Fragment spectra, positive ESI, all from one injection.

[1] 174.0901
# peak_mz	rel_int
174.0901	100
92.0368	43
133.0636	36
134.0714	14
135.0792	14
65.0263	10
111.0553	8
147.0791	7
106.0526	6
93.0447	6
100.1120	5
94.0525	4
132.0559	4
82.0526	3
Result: Neutral losses: HCN to 147.0791. Small ions: 134.0714 C7H8N3+, 132.0559 C7H6N3+, 100.1120 C6H14N+. No formula scored well. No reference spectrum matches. Elutes at 441 s.

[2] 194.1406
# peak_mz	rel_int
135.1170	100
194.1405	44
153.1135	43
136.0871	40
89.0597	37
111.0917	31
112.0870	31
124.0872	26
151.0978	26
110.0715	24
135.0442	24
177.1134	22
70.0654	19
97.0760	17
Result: Neutral losses: NH3 to 177.1134. Ion formula probably C9H16N5+. A better scan would help confirm this. Elutes at 441 s.

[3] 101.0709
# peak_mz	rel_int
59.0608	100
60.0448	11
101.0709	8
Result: Neutral losses: C2H2O to 59.0608. C4H9N2O+; most likely C4H8N2O as [M+H]+. No structure assigned. Elutes at 444 s.

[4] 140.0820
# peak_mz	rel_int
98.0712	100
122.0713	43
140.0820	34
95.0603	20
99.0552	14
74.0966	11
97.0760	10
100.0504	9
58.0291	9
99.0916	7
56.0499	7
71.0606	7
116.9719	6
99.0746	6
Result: Neutral losses: H2O to 122.0713, C2H2O to 98.0712, HNCO to 97.0760, CH3NO to 95.0603. C6H10N3O+; most likely C6H9N3O as [M+H]+. No structure assigned. Elutes at 445 s.

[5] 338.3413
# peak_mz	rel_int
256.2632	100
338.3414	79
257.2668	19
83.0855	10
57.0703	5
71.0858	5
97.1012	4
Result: Main product ions: 256.2632 C16H34NO+, 83.0855 C6H11+, 57.0703 C4H9+. Likely N-cyclohexylhexadecanamide, CCCCCCCCCCCCCCCC(=O)NC1CCCCC1 or a close isomer (C22H43NO, [M+H]+). Likely class: Fatty Acyls. Elutes at 446 s.
Chance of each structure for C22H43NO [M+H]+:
  N-cyclohexylhexadecanamide, CCCCCCCCCCCCCCCC(=O)NC1CCCCC1 (72%)
  none of these (28%)

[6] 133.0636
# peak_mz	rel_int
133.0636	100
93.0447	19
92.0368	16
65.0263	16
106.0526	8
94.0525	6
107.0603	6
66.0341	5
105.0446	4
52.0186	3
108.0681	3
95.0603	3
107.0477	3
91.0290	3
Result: Neutral losses: HCN to 106.0526. Small ions: 105.0446 C6H5N2+, 93.0447 C5H5N2+, 66.0341 C4H4N+. No formula scored well. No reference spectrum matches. Elutes at 448 s.

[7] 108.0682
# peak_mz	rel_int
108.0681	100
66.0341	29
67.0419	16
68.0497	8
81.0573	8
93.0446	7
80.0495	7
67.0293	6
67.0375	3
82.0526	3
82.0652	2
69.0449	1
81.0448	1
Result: Neutral losses: HCN to 81.0573. Small ions: 93.0446 C5H5N2+, 68.0497 C4H6N+, 66.0341 C4H4N+. No formula scored well. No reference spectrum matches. Elutes at 450 s.

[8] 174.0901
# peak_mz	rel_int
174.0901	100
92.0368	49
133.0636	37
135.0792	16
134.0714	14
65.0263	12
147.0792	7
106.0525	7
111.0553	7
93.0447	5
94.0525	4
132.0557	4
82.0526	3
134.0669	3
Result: Neutral losses: HCN to 147.0792. Small ions: 134.0714 C7H8N3+, 132.0557 C7H6N3+. No formula scored well. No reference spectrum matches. Elutes at 452 s.

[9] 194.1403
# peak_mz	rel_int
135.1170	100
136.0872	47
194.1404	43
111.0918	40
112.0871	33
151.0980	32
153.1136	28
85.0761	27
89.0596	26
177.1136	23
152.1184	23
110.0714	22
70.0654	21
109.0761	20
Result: Neutral losses: NH3 to 177.1136. Composition C9H16N5+; not identified further. A better scan would help confirm this. Elutes at 452 s.

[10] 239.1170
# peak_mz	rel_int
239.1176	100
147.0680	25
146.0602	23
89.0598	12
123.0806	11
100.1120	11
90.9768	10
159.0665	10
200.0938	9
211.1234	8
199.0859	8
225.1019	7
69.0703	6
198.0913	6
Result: Neutral losses: CO to 211.1234. Ion formula probably C15H15N2O+. A better scan would help confirm this. Elutes at 452 s.
Chance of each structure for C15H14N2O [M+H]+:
  Semaxanib, Cc1cc(C)c(C=C2C(O)=Nc3ccccc32)[nH]1 (12%)
  none of these (88%)

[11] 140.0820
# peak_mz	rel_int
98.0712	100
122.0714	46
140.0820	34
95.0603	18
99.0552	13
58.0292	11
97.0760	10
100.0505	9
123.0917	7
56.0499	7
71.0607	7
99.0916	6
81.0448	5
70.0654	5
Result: Neutral losses: H2O to 122.0714, C2H2O to 98.0712, CH3NO to 95.0603. Assigned ions: 122.0714 C6H8N3+, 99.0552 C4H7N2O+, 98.0712 C4H8N3+, 97.0760 C5H9N2+, 95.0603 C5H7N2+, 58.0292 C2H4NO+. C6H10N3O+; most likely C6H9N3O as [M+H]+. No structure assigned. Elutes at 455 s.

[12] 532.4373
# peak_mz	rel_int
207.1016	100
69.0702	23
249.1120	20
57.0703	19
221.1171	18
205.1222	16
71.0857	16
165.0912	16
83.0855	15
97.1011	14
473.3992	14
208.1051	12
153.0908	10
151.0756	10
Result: Ion formula probably C33H58NO4+. A better scan would help confirm this. Elutes at 456 s.
Chance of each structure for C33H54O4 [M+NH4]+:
  C=C(CCCC(C)CCCC(C)CCCC(C)C)CCc1c(C)c(OC(C)=O)c(C)c(C)c1OC(C)=O (in silico) (7%)
  CCCCCCCCCCCCCCCCC(C)=CCc1c(C)c(OC(C)=O)c(C)c(C)c1OC(C)=O (3%)
  none of these (90%)

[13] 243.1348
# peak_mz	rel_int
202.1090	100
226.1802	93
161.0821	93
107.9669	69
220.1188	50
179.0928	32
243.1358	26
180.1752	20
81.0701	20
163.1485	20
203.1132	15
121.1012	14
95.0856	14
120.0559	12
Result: Composition C12H15N6+; not identified further. This ion alone may not settle the call. Much of the strong signal is not assigned to this ion. Elutes at 456 s.

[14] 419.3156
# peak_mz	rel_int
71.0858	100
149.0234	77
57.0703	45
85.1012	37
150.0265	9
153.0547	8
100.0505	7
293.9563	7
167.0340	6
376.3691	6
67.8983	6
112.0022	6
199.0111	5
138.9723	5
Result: Ranked ion formulas (unconfirmed): C26H43O4+, score 0.78. If right, neutral C26H42O4, [M+H]+. Under C26H43O4+: fragments: 149.0234 C8H5O3+, 71.0858 C5H11+. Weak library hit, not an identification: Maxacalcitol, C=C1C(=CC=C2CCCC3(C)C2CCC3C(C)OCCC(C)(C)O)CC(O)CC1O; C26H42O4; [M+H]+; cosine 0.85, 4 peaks. Elutes at 457 s.

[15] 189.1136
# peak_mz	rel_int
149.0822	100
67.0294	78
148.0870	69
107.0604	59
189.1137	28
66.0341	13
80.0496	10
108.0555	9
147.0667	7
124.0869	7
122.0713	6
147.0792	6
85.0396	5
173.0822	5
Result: Main product ions: 149.0822 C7H9N4+, 148.0870 C8H10N3+, 67.0294 C3H3N2+. Ion formula probably C10H13N4+. Elutes at 458 s.

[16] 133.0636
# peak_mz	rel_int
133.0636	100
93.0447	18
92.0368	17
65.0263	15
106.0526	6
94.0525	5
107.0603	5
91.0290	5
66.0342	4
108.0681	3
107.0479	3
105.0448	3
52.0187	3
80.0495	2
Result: Neutral losses: HCN to 106.0526. Small ions: 93.0447 C5H5N2+, 91.0290 C5H3N2+, 66.0342 C4H4N+. No formula scored well. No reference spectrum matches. Elutes at 459 s.

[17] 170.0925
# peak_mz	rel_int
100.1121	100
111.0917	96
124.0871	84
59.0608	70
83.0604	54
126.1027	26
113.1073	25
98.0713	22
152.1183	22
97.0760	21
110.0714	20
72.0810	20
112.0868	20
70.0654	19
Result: Neutral losses: CO2 to 126.1027, CH2O2 to 124.0871, C2H4O2 to 110.0714. Assigned ions: 124.0871 C6H10N3+, 111.0917 C6H11N2+. C7H12N3O2+; most likely C7H11N3O2 as [M+H]+. No structure assigned. Elutes at 459 s.
Chance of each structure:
  1-Methyl-L-histidine, Cn1cnc(CC(N)C(=O)O)c1 as [M+H]+ (6%)
  3-methylhistidine, C[n+]1c[nH]cc1CC(N)C(=O)O as [M+H]+ (6%)
  2-(1H-imidazol-5-ylmethylamino)propanoic acid, CC(NCc1cnc[nH]1)C(=O)O as [M+H]+ (4%)
  none of these (84%)

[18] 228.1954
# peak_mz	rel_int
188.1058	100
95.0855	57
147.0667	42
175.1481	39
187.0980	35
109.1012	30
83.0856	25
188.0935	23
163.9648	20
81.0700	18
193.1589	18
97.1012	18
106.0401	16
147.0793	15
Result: Neutral losses: H2O + NH3 to 193.1589. Ion formula probably C13H26NO2+. Much of the strong signal is not assigned to this ion. Elutes at 460 s.

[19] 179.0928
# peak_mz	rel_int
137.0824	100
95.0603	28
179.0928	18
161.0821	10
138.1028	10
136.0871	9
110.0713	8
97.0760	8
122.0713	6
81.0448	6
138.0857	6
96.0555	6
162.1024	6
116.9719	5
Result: Neutral losses: C2H2O to 137.0824. Assigned ions: 161.0821 C8H9N4+, 137.0824 C6H9N4+, 95.0603 C5H7N2+. C8H11N4O+; most likely C8H10N4O as [M+H]+. No structure assigned. Elutes at 464 s.

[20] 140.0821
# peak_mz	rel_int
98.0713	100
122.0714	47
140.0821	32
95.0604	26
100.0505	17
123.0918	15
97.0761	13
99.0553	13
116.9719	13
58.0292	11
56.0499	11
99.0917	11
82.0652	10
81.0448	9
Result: Neutral losses: H2O to 122.0714, C2H2O to 98.0713, HNCO to 97.0761, CH3NO to 95.0604. C6H10N3O+; most likely C6H9N3O as [M+H]+. No structure assigned. Elutes at 465 s.

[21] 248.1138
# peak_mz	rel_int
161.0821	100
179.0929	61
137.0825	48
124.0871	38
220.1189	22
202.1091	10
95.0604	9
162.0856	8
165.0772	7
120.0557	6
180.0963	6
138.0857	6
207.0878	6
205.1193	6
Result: Neutral losses: CO to 220.1189, CH2O2 to 202.1091. Assigned ions: 179.0929 C8H11N4O+, 161.0821 C8H9N4+. Ion formula probably C11H14N5O2+. Elutes at 466 s.

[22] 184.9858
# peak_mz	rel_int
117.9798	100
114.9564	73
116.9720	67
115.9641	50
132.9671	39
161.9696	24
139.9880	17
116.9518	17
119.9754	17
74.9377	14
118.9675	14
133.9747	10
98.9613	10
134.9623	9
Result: Likely inorganic or metal-containing ion. Elutes at 467 s.

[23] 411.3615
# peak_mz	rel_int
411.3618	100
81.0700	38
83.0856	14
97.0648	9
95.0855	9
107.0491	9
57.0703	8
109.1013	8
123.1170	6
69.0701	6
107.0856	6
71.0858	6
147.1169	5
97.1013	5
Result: Peaks explained: 83.0856 C6H11+, 81.0700 C6H9+. C29H47O+; most likely C29H46O as [M+H]+. No structure assigned. Likely class: Steroids and steroid derivatives. Elutes at 471 s.
Chance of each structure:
  Stigmasta-3,5-dien-7-one, CCC(CCC(C)C1CCC2C3C(=O)C=C4C=CCCC4(C)C3CCC12C)C(C)C as [M+H]+ (32%)
  CCC(CCC(C)C1CCC2C3C(=O)C=C4CC(O)CCC4(C)C3CCC12C)C(C)C as [M+H-H2O]+ (6%)
  Stigmasta-4,6-dien-3-one, CCC(CCC(C)C1CCC2C3C=CC4=CC(=O)CCC4(C)C3CCC12C)C(C)C as [M+H]+ (4%)
  none of these (58%)

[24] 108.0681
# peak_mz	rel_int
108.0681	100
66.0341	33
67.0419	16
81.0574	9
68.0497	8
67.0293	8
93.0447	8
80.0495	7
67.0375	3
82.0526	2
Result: Neutral losses: HCN to 81.0574. Small ions: 68.0497 C4H6N+, 67.0293 C3H3N2+, 66.0341 C4H4N+. No formula scored well. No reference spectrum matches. Elutes at 472 s.

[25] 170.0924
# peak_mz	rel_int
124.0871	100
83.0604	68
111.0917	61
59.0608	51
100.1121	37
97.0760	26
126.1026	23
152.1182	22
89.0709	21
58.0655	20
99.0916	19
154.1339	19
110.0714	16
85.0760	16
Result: Neutral losses: CO2 to 126.1026, CH2O2 to 124.0871, C2H4O2 to 110.0714. C7H12N3O2+; most likely C7H11N3O2 as [M+H]+. No structure assigned. Elutes at 473 s.
Chance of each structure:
  1-Methyl-L-histidine, Cn1cnc(CC(N)C(=O)O)c1 as [M+H]+ (6%)
  3-methylhistidine, C[n+]1c[nH]cc1CC(N)C(=O)O as [M+H]+ (6%)
  2-(1H-imidazol-5-ylmethylamino)propanoic acid, CC(NCc1cnc[nH]1)C(=O)O as [M+H]+ (4%)
  none of these (84%)

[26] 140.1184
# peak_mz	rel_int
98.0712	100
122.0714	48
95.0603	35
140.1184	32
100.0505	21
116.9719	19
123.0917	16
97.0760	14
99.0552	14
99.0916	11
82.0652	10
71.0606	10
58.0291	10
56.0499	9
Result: Neutral losses: NH3 to 123.0917, C3H6 to 98.0712, C2H7N to 95.0603. Assigned ions: 98.0712 C4H8N3+, 95.0603 C5H7N2+. C7H14N3+; most likely C7H13N3 as [M+H]+. No structure assigned. Elutes at 473 s.

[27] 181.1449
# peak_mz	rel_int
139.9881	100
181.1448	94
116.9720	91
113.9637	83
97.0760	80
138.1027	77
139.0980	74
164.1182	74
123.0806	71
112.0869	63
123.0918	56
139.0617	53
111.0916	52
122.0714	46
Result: Neutral losses: NH3 to 164.1182, C3H6 to 139.0980, C3H9N to 122.0714. Composition C9H17N4+; not identified further. A better scan would help confirm this. Elutes at 473 s.

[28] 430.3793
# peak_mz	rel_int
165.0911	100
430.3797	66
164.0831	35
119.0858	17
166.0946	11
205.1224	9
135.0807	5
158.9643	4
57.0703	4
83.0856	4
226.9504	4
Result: Small ions: 165.0911 C10H13O2+, 135.0807 C9H11O+, 119.0858 C9H11+. No formula scored well. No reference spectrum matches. Elutes at 474 s.

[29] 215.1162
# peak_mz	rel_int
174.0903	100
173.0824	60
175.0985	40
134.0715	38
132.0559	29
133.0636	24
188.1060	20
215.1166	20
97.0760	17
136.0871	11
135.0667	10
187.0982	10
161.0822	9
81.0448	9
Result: Neutral losses: HCN to 188.1060. Small ions: 173.0824 C9H9N4+, 136.0871 C7H10N3+, 97.0760 C5H9N2+. No formula scored well. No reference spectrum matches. Elutes at 478 s.

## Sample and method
Organism or sample type: Homo sapiens
Mass spectrometer: Q Exactive
Clinical group: schizophrenia
Material: stool
Method: positive mode, Q Exactive
Project: Schizophrenia and aging study
